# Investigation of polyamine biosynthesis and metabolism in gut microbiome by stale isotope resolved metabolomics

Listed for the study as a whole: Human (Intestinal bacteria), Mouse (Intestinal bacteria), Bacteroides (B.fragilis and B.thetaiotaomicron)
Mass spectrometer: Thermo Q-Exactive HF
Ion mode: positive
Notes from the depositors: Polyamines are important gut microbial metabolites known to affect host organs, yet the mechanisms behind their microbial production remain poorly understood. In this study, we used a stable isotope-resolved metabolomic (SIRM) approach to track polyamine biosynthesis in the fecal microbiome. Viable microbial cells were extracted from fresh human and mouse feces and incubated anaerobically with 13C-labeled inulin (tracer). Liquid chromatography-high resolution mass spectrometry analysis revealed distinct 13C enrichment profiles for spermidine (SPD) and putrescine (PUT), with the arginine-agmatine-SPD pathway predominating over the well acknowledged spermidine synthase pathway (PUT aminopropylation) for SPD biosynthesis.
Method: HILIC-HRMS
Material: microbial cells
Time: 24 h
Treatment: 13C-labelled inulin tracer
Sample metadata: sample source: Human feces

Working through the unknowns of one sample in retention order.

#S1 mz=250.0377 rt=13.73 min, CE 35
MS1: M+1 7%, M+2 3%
186.022 = 100 C7H8NO3S+
204.033 = 30 C7H10NO4S+
158.027 = 16 C6H8NO2S+
140.016 = 16 C6H6NOS+
59.050 = 11 C3H7O+
112.022 = 10 C5H6NS+
128.034 = 10 C5H6NO3+
72.082 = 8 C4H10N+
250.038 = 8 precursor
100.040 = 6 C4H6NO2+
160.088 = 6
187.025 = 5
74.088 = 5
Result: C8H12NO6S+; most likely C8H11NO6S as [M+H]+. No structure assigned. Class: Carboxylic acids and derivatives. Estimated probability 0.84.
Candidates for C8H11NO6S [M+H]+, with the chance of each: 0.37 2-(2-carboxyethyl)-1,3-thiazolidine-2,4-dicarboxylic acid, O=C(O)CCC1(C(=O)O)NC(C(=O)O)CS1; 0.63 none of these

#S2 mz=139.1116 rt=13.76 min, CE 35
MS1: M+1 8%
139.112 = 100 precursor
69.034 = 50 C4H5O+
83.050 = 24 C5H7O+
121.101 = 14 C9H13+
69.071 = 13 C5H9+
93.070 = 10 C7H9+
97.065 = 8 C6H9O+
95.086 = 6 C7H11+
81.071 = 6 C6H9+
74.079 = 5
56.966 = 4
79.055 = 3 C6H7+
55.055 = 3 C4H7+
57.071 = 3 C4H9+
Result: Tentatively Isophorone, CC1=CC(=O)CC(C)(C)C1 (C9H14O, [M+H]+). Class: Organooxygen compounds. Estimated probability 0.50.
Candidates for C9H14O [M+H]+, with the chance of each: 0.50 Isophorone, CC1=CC(=O)CC(C)(C)C1; 0.08 4-ethyl-3,4-dimethylcyclopent-2-en-1-one, CCC1(C)CC(=O)C=C1C; 0.05 2-ethylidene-4,4-dimethylcyclopentan-1-one, CC=C1CC(C)(C)CC1=O; 0.04 5-ethyl-3-methylcyclohex-2-en-1-one, CCC1CC(=O)C=C(C)C1; 0.04 3,6-dimethylcyclohept-2-en-1-one, CC1=CC(=O)CC(C)CC1; 0.29 none of these

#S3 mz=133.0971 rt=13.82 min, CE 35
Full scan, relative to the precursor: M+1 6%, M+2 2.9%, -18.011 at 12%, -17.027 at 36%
70.066 = 100 C4H8N+
116.071 = 46 C5H10NO2+
115.087 = 8 C5H11N2O+
73.065 = 5 C4H9O+
Result: Likely Ornithine, NCCCC(N)C(=O)O (C5H12N2O2, [M+H]+). Estimated probability 0.83.
Candidates for C5H12N2O2 [M+H]+, with the chance of each: 0.83 Ornithine, NCCCC(N)C(=O)O; 0.17 none of these

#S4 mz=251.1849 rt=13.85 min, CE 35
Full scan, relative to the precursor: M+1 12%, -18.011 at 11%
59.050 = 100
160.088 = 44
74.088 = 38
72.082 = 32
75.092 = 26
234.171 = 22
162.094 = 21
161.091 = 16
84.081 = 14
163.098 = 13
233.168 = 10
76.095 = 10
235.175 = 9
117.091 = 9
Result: Fragments with one fitting formula: 163.098 C8H11N4+, 117.091 C6H13O2+, 84.081 C5H10N+, 75.092 C3H11N2+. No confident formula. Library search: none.

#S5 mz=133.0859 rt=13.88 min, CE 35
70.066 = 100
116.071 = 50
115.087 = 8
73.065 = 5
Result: Fragments with one fitting formula: 73.065 C4H9O+. No confident formula. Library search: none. The spectrum may be mixed.

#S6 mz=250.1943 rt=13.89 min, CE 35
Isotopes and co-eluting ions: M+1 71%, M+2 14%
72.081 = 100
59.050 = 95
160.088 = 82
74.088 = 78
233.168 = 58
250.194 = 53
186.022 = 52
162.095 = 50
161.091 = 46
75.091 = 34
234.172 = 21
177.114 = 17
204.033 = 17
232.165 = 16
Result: Losses from the precursor: NH3 to 233.168. No confident formula. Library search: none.

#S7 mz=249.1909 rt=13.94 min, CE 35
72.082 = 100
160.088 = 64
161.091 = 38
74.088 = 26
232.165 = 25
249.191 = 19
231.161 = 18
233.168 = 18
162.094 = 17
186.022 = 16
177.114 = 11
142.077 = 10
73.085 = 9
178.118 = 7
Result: Losses from the precursor: NH3 to 232.165. No confident formula. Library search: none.

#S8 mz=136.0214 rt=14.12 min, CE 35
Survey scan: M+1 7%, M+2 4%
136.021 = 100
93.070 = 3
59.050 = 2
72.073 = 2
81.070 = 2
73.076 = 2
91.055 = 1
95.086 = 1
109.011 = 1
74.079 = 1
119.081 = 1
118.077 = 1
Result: Tentative composition C7H6NS+. The call may need more than this one scan.
